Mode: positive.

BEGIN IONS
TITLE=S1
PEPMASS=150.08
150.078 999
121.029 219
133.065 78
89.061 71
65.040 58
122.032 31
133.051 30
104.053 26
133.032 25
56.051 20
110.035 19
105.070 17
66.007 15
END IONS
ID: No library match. No confident formula. Fragments with one fitting formula: 105.070 C8H9+, 56.051 C3H6N+. Observed at 236 s.

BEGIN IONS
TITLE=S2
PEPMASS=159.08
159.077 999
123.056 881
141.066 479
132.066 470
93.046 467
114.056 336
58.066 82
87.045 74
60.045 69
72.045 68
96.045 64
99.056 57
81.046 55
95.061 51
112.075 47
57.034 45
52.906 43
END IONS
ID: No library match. No confident formula. Fragments with one fitting formula: 93.046 C5H5N2+, 57.034 C3H5O+. Observed at 237 s.

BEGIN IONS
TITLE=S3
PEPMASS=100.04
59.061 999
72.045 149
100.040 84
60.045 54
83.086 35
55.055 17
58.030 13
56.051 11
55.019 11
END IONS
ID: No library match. No confident formula. Fragments with one fitting formula: 72.045 C3H6NO+, 60.045 C2H6NO+. Observed at 247 s.

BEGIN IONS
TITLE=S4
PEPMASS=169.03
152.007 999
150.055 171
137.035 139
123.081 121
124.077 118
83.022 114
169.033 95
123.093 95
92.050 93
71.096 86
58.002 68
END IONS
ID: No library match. No confident formula. Fragments with one fitting formula: 92.050 C6H6N+. Observed at 219 s.

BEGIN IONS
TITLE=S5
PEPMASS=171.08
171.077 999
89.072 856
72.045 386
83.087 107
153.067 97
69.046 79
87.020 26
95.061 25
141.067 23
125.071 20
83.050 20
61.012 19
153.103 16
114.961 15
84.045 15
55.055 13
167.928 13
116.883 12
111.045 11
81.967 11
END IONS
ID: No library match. No confident formula. Fragments with one fitting formula: 83.087 C6H11+. Observed at 221 s.

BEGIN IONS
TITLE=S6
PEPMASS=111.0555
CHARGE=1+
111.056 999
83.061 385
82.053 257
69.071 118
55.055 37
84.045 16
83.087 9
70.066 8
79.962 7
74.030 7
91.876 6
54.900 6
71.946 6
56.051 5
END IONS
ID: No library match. No confident formula. Fragments with one fitting formula: 83.061 C4H7N2+, 55.055 C4H7+. Observed at 242 s.

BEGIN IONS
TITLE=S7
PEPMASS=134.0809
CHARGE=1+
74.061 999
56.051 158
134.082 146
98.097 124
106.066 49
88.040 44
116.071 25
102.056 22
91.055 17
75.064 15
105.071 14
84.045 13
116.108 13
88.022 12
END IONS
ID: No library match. No confident formula. Fragments with one fitting formula: 74.061 C3H8NO+. Observed at 242 s.

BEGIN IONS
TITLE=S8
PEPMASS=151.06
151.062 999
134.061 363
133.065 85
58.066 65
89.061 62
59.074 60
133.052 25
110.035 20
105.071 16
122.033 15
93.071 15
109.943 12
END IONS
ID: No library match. No confident formula. Fragments with one fitting formula: 89.061 C4H9O2+, 58.066 C3H8N+. Observed at 232 s.

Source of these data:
MS platform: Q Exactive
Preparation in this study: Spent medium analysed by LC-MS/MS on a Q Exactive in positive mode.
Sample metadata: method: Q Exactive, positive mode, LC-MS/MS; material: spent medium; run type: medium control; treatment: no bacteria (control)
Data set: Avena isolates exudates uptake
Tags: Avena, isolates, exudates, uptake
Accession: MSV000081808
